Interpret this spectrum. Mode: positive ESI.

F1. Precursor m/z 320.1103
320.111 (Intensität 1.00) (precursor)
303.096 (Intensität 0.09)
302.098 (Intensität 0.56) (C11H16N3O7+ loss of H2O)
284.086 (Intensität 0.07) (C11H14N3O6+ loss of 2 H2O)
274.099 (Intensität 0.05)
267.066 (Intensität 0.05)
214.076 (Intensität 0.06)
196.065 (Intensität 0.05)
179.072 (Intensität 0.06) (C10H11O3+)
178.059 (Intensität 0.06)
162.065 (Intensität 0.14) (C8H8N3O+)
133.105 (Intensität 0.06)
121.030 (Intensität 0.07) (C7H5O2+)
120.063 (Intensität 0.06)
Interpretation: [M+H]+ of C11H17N3O8; a weak lead is Tetrodotoxin, N=C1NC(O)C2C3OC4(O)OC(C(O)C2(N1)C4O)C3(O)CO or something close to it. Estimated probability 0.60. Eluted at 100 s.
Candidates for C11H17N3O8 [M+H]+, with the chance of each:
  Tetrodotoxin, N=C1NC(O)C2C3OC4(O)OC(C(O)C2(N1)C4O)C3(O)CO: 39%
  N=C1NC2OC(C(=O)O)C3(N1)C(O)C(O)C(O)(CO)C(O)C23: 3%
  none of these: 58%

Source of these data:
Instrument: maXis
This injection: material: tetrodotoxin; run type: standard
Study: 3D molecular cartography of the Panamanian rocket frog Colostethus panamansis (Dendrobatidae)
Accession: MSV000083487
